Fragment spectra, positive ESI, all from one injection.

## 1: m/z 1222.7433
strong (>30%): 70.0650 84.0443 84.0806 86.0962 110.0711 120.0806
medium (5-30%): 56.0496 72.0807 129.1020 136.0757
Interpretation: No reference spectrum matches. No formula scored well. Fragments with one fitting formula: 136.0757 C8H10NO+, 129.1020 C6H13N2O+, 120.0806 C8H10N+, 110.0711 C5H8N3+, 86.0962 C5H12N+, 84.0806 C5H10N+, 84.0443 C4H6NO+, 72.0807 C4H10N+, 70.0650 C4H8N+, 56.0496 C3H6N+. Possible markers: 136.0757 (tyrosine immonium), 120.0806 (phenylalanine immonium), 110.0711 (histidine immonium). It comes off at 4.9 min.

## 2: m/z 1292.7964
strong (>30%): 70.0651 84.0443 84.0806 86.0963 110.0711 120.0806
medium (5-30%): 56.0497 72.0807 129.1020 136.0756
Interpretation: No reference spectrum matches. No formula scored well. Fragments with one fitting formula: 136.0756 C8H10NO+, 129.1020 C6H13N2O+, 120.0806 C8H10N+, 110.0711 C5H8N3+, 86.0963 C5H12N+, 84.0806 C5H10N+, 84.0443 C4H6NO+, 72.0807 C4H10N+, 70.0651 C4H8N+, 56.0497 C3H6N+. Possible markers: 136.0756 (tyrosine immonium), 120.0806 (phenylalanine immonium), 110.0711 (histidine immonium). It comes off at 4.9 min.

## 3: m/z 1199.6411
strong (>30%): 70.0650 [C4H8N+] 84.0442 [C4H6NO+] 84.0806 [C5H10N+] 86.0963 [C5H12N+] 110.0711 [C5H8N3+] 120.0806 [C8H10N+]
medium (5-30%): 56.0497 [C3H6N+] 72.0807 [C4H10N+] 129.1021 [C6H13N2O+] 136.0756 [C8H10NO+]
Interpretation: C58H88N12NaO14+; most likely C29H44N6O7 as [2M+Na]+. No structure assigned. This ion alone may not settle the call. Estimated probability 0.74. It comes off at 4.9 min.

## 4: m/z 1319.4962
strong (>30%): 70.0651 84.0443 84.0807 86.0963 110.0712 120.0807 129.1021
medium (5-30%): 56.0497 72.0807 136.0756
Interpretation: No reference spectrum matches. No formula scored well. Fragments with one fitting formula: 136.0756 C8H10NO+, 129.1021 C6H13N2O+, 120.0807 C8H10N+, 110.0712 C5H8N3+, 86.0963 C5H12N+, 84.0807 C5H10N+, 84.0443 C4H6NO+, 72.0807 C4H10N+, 70.0651 C4H8N+, 56.0497 C3H6N+. Possible markers: 136.0756 (tyrosine immonium), 120.0807 (phenylalanine immonium), 110.0712 (histidine immonium). It comes off at 4.9 min.

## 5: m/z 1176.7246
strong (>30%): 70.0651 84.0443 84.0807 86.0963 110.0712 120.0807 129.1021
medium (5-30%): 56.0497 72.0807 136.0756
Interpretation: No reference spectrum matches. No formula scored well. Fragments with one fitting formula: 136.0756 C8H10NO+, 129.1021 C6H13N2O+, 120.0807 C8H10N+, 110.0712 C5H8N3+, 86.0963 C5H12N+, 84.0807 C5H10N+, 84.0443 C4H6NO+, 72.0807 C4H10N+, 70.0651 C4H8N+, 56.0497 C3H6N+. Possible markers: 136.0756 (tyrosine immonium), 120.0807 (phenylalanine immonium), 110.0712 (histidine immonium). It comes off at 4.9 min.

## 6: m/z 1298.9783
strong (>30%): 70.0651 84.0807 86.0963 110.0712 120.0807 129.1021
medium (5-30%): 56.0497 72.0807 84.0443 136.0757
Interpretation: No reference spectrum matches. No formula scored well. Fragments with one fitting formula: 136.0757 C8H10NO+, 129.1021 C6H13N2O+, 120.0807 C8H10N+, 110.0712 C5H8N3+, 86.0963 C5H12N+, 84.0807 C5H10N+, 84.0443 C4H6NO+, 72.0807 C4H10N+, 70.0651 C4H8N+, 56.0497 C3H6N+. Possible markers: 136.0757 (tyrosine immonium), 120.0807 (phenylalanine immonium), 110.0712 (histidine immonium). It comes off at 4.9 min.

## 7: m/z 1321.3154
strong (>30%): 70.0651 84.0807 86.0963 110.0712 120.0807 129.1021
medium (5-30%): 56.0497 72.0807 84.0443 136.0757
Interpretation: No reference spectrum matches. No formula scored well. Fragments with one fitting formula: 136.0757 C8H10NO+, 129.1021 C6H13N2O+, 120.0807 C8H10N+, 110.0712 C5H8N3+, 86.0963 C5H12N+, 84.0807 C5H10N+, 84.0443 C4H6NO+, 72.0807 C4H10N+, 70.0651 C4H8N+, 56.0497 C3H6N+. Possible markers: 136.0757 (tyrosine immonium), 120.0807 (phenylalanine immonium), 110.0712 (histidine immonium). It comes off at 4.9 min.

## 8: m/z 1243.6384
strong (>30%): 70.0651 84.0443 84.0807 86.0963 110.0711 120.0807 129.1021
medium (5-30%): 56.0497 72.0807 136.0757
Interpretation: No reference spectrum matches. No formula scored well. Fragments with one fitting formula: 136.0757 C8H10NO+, 129.1021 C6H13N2O+, 120.0807 C8H10N+, 110.0711 C5H8N3+, 86.0963 C5H12N+, 84.0807 C5H10N+, 84.0443 C4H6NO+, 72.0807 C4H10N+, 70.0651 C4H8N+, 56.0497 C3H6N+. Possible markers: 136.0757 (tyrosine immonium), 120.0807 (phenylalanine immonium), 110.0711 (histidine immonium). It comes off at 4.9 min.

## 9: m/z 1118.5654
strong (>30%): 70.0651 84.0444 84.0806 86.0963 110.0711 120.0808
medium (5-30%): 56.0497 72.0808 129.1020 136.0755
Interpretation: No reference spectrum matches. No formula scored well. Fragments with one fitting formula: 136.0755 C8H10NO+, 129.1020 C6H13N2O+, 120.0808 C8H10N+, 110.0711 C5H8N3+, 86.0963 C5H12N+, 84.0806 C5H10N+, 84.0444 C4H6NO+, 72.0808 C4H10N+, 70.0651 C4H8N+, 56.0497 C3H6N+. Possible markers: 136.0755 (tyrosine immonium), 120.0808 (phenylalanine immonium), 110.0711 (histidine immonium). It comes off at 4.9 min.

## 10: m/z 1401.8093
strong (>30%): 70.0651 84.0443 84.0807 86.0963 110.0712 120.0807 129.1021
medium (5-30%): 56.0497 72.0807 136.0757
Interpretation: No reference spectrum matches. No formula scored well. Fragments with one fitting formula: 136.0757 C8H10NO+, 129.1021 C6H13N2O+, 120.0807 C8H10N+, 110.0712 C5H8N3+, 86.0963 C5H12N+, 84.0807 C5H10N+, 84.0443 C4H6NO+, 72.0807 C4H10N+, 70.0651 C4H8N+, 56.0497 C3H6N+. Possible markers: 136.0757 (tyrosine immonium), 120.0807 (phenylalanine immonium), 110.0712 (histidine immonium). It comes off at 4.9 min.

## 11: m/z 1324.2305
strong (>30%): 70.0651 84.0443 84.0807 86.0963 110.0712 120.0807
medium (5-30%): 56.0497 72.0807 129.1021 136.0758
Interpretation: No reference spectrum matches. No formula scored well. Fragments with one fitting formula: 136.0758 C8H10NO+, 129.1021 C6H13N2O+, 120.0807 C8H10N+, 110.0712 C5H8N3+, 86.0963 C5H12N+, 84.0807 C5H10N+, 84.0443 C4H6NO+, 72.0807 C4H10N+, 70.0651 C4H8N+, 56.0497 C3H6N+. Possible markers: 136.0758 (tyrosine immonium), 120.0807 (phenylalanine immonium), 110.0712 (histidine immonium). It comes off at 4.9 min.

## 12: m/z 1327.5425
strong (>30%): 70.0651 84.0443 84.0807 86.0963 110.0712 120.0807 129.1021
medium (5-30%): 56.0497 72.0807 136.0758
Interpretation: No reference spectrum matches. No formula scored well. Fragments with one fitting formula: 136.0758 C8H10NO+, 129.1021 C6H13N2O+, 120.0807 C8H10N+, 110.0712 C5H8N3+, 86.0963 C5H12N+, 84.0807 C5H10N+, 84.0443 C4H6NO+, 72.0807 C4H10N+, 70.0651 C4H8N+, 56.0497 C3H6N+. Possible markers: 120.0807 (phenylalanine immonium), 110.0712 (histidine immonium), 86.0963 (leucine or isoleucine immonium). It comes off at 4.9 min.

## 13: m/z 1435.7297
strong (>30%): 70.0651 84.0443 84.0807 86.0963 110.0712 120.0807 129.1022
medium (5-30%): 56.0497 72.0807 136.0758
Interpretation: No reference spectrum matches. No formula scored well. Fragments with one fitting formula: 136.0758 C8H10NO+, 129.1022 C6H13N2O+, 120.0807 C8H10N+, 110.0712 C5H8N3+, 86.0963 C5H12N+, 84.0807 C5H10N+, 84.0443 C4H6NO+, 72.0807 C4H10N+, 70.0651 C4H8N+, 56.0497 C3H6N+. Possible markers: 136.0758 (tyrosine immonium), 120.0807 (phenylalanine immonium), 110.0712 (histidine immonium). It comes off at 4.9 min.

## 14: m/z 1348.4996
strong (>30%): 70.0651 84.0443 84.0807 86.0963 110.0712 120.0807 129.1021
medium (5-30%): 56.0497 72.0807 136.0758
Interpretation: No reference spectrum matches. No formula scored well. Fragments with one fitting formula: 136.0758 C8H10NO+, 129.1021 C6H13N2O+, 120.0807 C8H10N+, 110.0712 C5H8N3+, 86.0963 C5H12N+, 84.0807 C5H10N+, 84.0443 C4H6NO+, 72.0807 C4H10N+, 70.0651 C4H8N+, 56.0497 C3H6N+. Possible markers: 136.0758 (tyrosine immonium), 120.0807 (phenylalanine immonium), 110.0712 (histidine immonium). It comes off at 4.9 min.

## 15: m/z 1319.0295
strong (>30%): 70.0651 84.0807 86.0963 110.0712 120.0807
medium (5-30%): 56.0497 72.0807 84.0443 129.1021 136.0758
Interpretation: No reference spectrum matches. No formula scored well. Fragments with one fitting formula: 136.0758 C8H10NO+, 129.1021 C6H13N2O+, 120.0807 C8H10N+, 110.0712 C5H8N3+, 86.0963 C5H12N+, 84.0807 C5H10N+, 84.0443 C4H6NO+, 72.0807 C4H10N+, 70.0651 C4H8N+, 56.0497 C3H6N+. Possible markers: 136.0758 (tyrosine immonium), 120.0807 (phenylalanine immonium), 110.0712 (histidine immonium). It comes off at 4.9 min.

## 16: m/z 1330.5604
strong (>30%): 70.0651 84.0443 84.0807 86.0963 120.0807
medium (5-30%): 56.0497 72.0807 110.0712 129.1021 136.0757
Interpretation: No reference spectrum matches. No formula scored well. Fragments with one fitting formula: 136.0757 C8H10NO+, 129.1021 C6H13N2O+, 120.0807 C8H10N+, 110.0712 C5H8N3+, 86.0963 C5H12N+, 84.0807 C5H10N+, 84.0443 C4H6NO+, 72.0807 C4H10N+, 70.0651 C4H8N+, 56.0497 C3H6N+. Possible markers: 136.0757 (tyrosine immonium), 120.0807 (phenylalanine immonium), 110.0712 (histidine immonium). It comes off at 4.9 min.

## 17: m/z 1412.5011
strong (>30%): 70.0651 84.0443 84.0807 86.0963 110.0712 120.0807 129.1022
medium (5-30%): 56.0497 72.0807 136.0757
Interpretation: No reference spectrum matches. No formula scored well. Fragments with one fitting formula: 136.0757 C8H10NO+, 129.1022 C6H13N2O+, 120.0807 C8H10N+, 110.0712 C5H8N3+, 86.0963 C5H12N+, 84.0807 C5H10N+, 84.0443 C4H6NO+, 72.0807 C4H10N+, 70.0651 C4H8N+, 56.0497 C3H6N+. Possible markers: 136.0757 (tyrosine immonium), 120.0807 (phenylalanine immonium), 110.0712 (histidine immonium). It comes off at 5.0 min.

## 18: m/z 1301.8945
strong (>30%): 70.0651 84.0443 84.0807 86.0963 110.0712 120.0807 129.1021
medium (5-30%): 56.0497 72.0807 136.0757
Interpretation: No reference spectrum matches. No formula scored well. Fragments with one fitting formula: 136.0757 C8H10NO+, 129.1021 C6H13N2O+, 120.0807 C8H10N+, 110.0712 C5H8N3+, 86.0963 C5H12N+, 84.0807 C5H10N+, 84.0443 C4H6NO+, 72.0807 C4H10N+, 70.0651 C4H8N+, 56.0497 C3H6N+. Possible markers: 136.0757 (tyrosine immonium), 120.0807 (phenylalanine immonium), 110.0712 (histidine immonium). It comes off at 5.0 min.

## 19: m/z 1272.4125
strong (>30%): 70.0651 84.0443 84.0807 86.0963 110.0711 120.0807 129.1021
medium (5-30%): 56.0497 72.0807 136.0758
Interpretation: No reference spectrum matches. No formula scored well. Fragments with one fitting formula: 136.0758 C8H10NO+, 129.1021 C6H13N2O+, 120.0807 C8H10N+, 110.0711 C5H8N3+, 86.0963 C5H12N+, 84.0807 C5H10N+, 84.0443 C4H6NO+, 72.0807 C4H10N+, 70.0651 C4H8N+, 56.0497 C3H6N+. Possible markers: 120.0807 (phenylalanine immonium), 110.0711 (histidine immonium), 86.0963 (leucine or isoleucine immonium). It comes off at 5.0 min.

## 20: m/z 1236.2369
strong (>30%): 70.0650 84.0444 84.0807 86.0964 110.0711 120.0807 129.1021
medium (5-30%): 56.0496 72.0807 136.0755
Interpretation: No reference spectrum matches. No formula scored well. Fragments with one fitting formula: 136.0755 C8H10NO+, 129.1021 C6H13N2O+, 120.0807 C8H10N+, 110.0711 C5H8N3+, 86.0964 C5H12N+, 84.0807 C5H10N+, 84.0444 C4H6NO+, 72.0807 C4H10N+, 70.0650 C4H8N+, 56.0496 C3H6N+. Possible markers: 136.0755 (tyrosine immonium), 120.0807 (phenylalanine immonium), 110.0711 (histidine immonium). It comes off at 5.0 min.

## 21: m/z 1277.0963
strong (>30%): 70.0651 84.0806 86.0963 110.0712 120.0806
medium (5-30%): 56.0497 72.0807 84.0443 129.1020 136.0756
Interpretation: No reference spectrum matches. No formula scored well. Fragments with one fitting formula: 136.0756 C8H10NO+, 129.1020 C6H13N2O+, 120.0806 C8H10N+, 110.0712 C5H8N3+, 86.0963 C5H12N+, 84.0806 C5H10N+, 84.0443 C4H6NO+, 72.0807 C4H10N+, 70.0651 C4H8N+, 56.0497 C3H6N+. Possible markers: 136.0756 (tyrosine immonium), 120.0806 (phenylalanine immonium), 110.0712 (histidine immonium). It comes off at 5.0 min.

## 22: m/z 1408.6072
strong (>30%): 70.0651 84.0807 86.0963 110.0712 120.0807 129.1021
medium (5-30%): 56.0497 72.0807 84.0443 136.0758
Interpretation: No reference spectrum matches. No formula scored well. Fragments with one fitting formula: 136.0758 C8H10NO+, 129.1021 C6H13N2O+, 120.0807 C8H10N+, 110.0712 C5H8N3+, 86.0963 C5H12N+, 84.0807 C5H10N+, 84.0443 C4H6NO+, 72.0807 C4H10N+, 70.0651 C4H8N+, 56.0497 C3H6N+. Possible markers: 136.0758 (tyrosine immonium), 120.0807 (phenylalanine immonium), 110.0712 (histidine immonium). It comes off at 5.0 min.

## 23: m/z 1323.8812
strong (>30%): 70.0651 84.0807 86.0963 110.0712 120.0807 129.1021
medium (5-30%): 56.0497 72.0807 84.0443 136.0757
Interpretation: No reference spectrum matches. No formula scored well. Fragments with one fitting formula: 136.0757 C8H10NO+, 129.1021 C6H13N2O+, 120.0807 C8H10N+, 110.0712 C5H8N3+, 86.0963 C5H12N+, 84.0807 C5H10N+, 84.0443 C4H6NO+, 72.0807 C4H10N+, 70.0651 C4H8N+, 56.0497 C3H6N+. Possible markers: 136.0757 (tyrosine immonium), 120.0807 (phenylalanine immonium), 110.0712 (histidine immonium). It comes off at 5.0 min.

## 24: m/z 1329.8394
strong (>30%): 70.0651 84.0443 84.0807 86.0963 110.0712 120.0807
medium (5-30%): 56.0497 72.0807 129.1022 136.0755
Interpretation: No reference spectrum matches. No formula scored well. Fragments with one fitting formula: 136.0755 C8H10NO+, 129.1022 C6H13N2O+, 120.0807 C8H10N+, 110.0712 C5H8N3+, 86.0963 C5H12N+, 84.0807 C5H10N+, 84.0443 C4H6NO+, 72.0807 C4H10N+, 70.0651 C4H8N+, 56.0497 C3H6N+. Possible markers: 136.0755 (tyrosine immonium), 120.0807 (phenylalanine immonium), 110.0712 (histidine immonium). It comes off at 5.0 min.

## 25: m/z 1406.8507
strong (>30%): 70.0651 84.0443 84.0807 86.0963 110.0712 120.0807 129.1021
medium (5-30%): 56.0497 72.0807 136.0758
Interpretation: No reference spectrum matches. No formula scored well. Fragments with one fitting formula: 136.0758 C8H10NO+, 129.1021 C6H13N2O+, 120.0807 C8H10N+, 110.0712 C5H8N3+, 86.0963 C5H12N+, 84.0807 C5H10N+, 84.0443 C4H6NO+, 72.0807 C4H10N+, 70.0651 C4H8N+, 56.0497 C3H6N+. Possible markers: 136.0758 (tyrosine immonium), 120.0807 (phenylalanine immonium), 110.0712 (histidine immonium). It comes off at 5.0 min.

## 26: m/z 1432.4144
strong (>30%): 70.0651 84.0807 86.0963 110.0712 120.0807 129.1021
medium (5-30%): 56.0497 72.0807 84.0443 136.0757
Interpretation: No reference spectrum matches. No formula scored well. Fragments with one fitting formula: 136.0757 C8H10NO+, 129.1021 C6H13N2O+, 120.0807 C8H10N+, 110.0712 C5H8N3+, 86.0963 C5H12N+, 84.0807 C5H10N+, 84.0443 C4H6NO+, 72.0807 C4H10N+, 70.0651 C4H8N+, 56.0497 C3H6N+. Possible markers: 136.0757 (tyrosine immonium), 120.0807 (phenylalanine immonium), 110.0712 (histidine immonium). It comes off at 5.0 min.

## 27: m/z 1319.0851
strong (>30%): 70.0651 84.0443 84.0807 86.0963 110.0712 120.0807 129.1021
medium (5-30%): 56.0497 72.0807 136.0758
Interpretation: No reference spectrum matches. No formula scored well. Fragments with one fitting formula: 136.0758 C8H10NO+, 129.1021 C6H13N2O+, 120.0807 C8H10N+, 110.0712 C5H8N3+, 86.0963 C5H12N+, 84.0807 C5H10N+, 84.0443 C4H6NO+, 72.0807 C4H10N+, 70.0651 C4H8N+, 56.0497 C3H6N+. Possible markers: 136.0758 (tyrosine immonium), 120.0807 (phenylalanine immonium), 110.0712 (histidine immonium). It comes off at 5.0 min.

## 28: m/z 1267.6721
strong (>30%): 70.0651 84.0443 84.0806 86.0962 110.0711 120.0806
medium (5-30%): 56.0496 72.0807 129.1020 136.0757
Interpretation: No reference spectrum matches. No formula scored well. Fragments with one fitting formula: 136.0757 C8H10NO+, 129.1020 C6H13N2O+, 120.0806 C8H10N+, 110.0711 C5H8N3+, 86.0962 C5H12N+, 84.0806 C5H10N+, 84.0443 C4H6NO+, 72.0807 C4H10N+, 70.0651 C4H8N+, 56.0496 C3H6N+. Possible markers: 136.0757 (tyrosine immonium), 120.0806 (phenylalanine immonium), 110.0711 (histidine immonium). It comes off at 5.0 min.

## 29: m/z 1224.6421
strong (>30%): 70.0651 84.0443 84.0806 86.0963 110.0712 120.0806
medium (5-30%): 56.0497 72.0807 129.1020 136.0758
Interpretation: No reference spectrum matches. No formula scored well. Fragments with one fitting formula: 136.0758 C8H10NO+, 129.1020 C6H13N2O+, 120.0806 C8H10N+, 110.0712 C5H8N3+, 86.0963 C5H12N+, 84.0806 C5H10N+, 84.0443 C4H6NO+, 72.0807 C4H10N+, 70.0651 C4H8N+, 56.0497 C3H6N+. Possible markers: 120.0806 (phenylalanine immonium), 110.0712 (histidine immonium), 86.0963 (leucine or isoleucine immonium). It comes off at 5.0 min.

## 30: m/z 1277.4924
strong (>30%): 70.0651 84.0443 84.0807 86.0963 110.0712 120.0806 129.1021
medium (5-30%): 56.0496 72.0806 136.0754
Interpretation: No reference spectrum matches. No formula scored well. Fragments with one fitting formula: 136.0754 C8H10NO+, 129.1021 C6H13N2O+, 120.0806 C8H10N+, 110.0712 C5H8N3+, 86.0963 C5H12N+, 84.0807 C5H10N+, 84.0443 C4H6NO+, 72.0806 C4H10N+, 70.0651 C4H8N+, 56.0496 C3H6N+. Possible markers: 136.0754 (tyrosine immonium), 120.0806 (phenylalanine immonium), 110.0712 (histidine immonium). It comes off at 5.0 min.

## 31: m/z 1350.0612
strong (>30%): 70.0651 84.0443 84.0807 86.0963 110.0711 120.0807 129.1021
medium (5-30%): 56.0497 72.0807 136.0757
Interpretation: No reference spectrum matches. No formula scored well. Fragments with one fitting formula: 136.0757 C8H10NO+, 129.1021 C6H13N2O+, 120.0807 C8H10N+, 110.0711 C5H8N3+, 86.0963 C5H12N+, 84.0807 C5H10N+, 84.0443 C4H6NO+, 72.0807 C4H10N+, 70.0651 C4H8N+, 56.0497 C3H6N+. Possible markers: 136.0757 (tyrosine immonium), 120.0807 (phenylalanine immonium), 110.0711 (histidine immonium). It comes off at 5.0 min.

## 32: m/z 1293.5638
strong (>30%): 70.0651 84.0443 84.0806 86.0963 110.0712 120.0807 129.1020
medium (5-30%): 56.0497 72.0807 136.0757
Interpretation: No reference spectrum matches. No formula scored well. Fragments with one fitting formula: 136.0757 C8H10NO+, 129.1020 C6H13N2O+, 120.0807 C8H10N+, 110.0712 C5H8N3+, 86.0963 C5H12N+, 84.0806 C5H10N+, 84.0443 C4H6NO+, 72.0807 C4H10N+, 70.0651 C4H8N+, 56.0497 C3H6N+. Possible markers: 136.0757 (tyrosine immonium), 120.0807 (phenylalanine immonium), 110.0712 (histidine immonium). It comes off at 5.0 min.

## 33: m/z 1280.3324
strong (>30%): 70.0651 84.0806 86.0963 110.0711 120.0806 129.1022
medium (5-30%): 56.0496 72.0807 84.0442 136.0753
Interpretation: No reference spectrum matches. No formula scored well. Fragments with one fitting formula: 136.0753 C8H10NO+, 129.1022 C6H13N2O+, 120.0806 C8H10N+, 110.0711 C5H8N3+, 86.0963 C5H12N+, 84.0806 C5H10N+, 84.0442 C4H6NO+, 72.0807 C4H10N+, 70.0651 C4H8N+, 56.0496 C3H6N+. Possible markers: 120.0806 (phenylalanine immonium), 110.0711 (histidine immonium), 86.0963 (leucine or isoleucine immonium). It comes off at 5.0 min.

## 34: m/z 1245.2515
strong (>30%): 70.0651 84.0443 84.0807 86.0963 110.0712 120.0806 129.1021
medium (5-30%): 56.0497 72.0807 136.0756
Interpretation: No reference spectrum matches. No formula scored well. Fragments with one fitting formula: 136.0756 C8H10NO+, 129.1021 C6H13N2O+, 120.0806 C8H10N+, 110.0712 C5H8N3+, 86.0963 C5H12N+, 84.0807 C5H10N+, 84.0443 C4H6NO+, 72.0807 C4H10N+, 70.0651 C4H8N+, 56.0497 C3H6N+. Possible markers: 136.0756 (tyrosine immonium), 120.0806 (phenylalanine immonium), 110.0712 (histidine immonium). It comes off at 5.1 min.

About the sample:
Organism: Mus musculus
Mass spectrometer: Q Exactive
Extract: 70% methanol
Material: blood serum
Study: BAAT knockout mouse metabolome
Tags: Mouse, bile acid, BAAT
Accession: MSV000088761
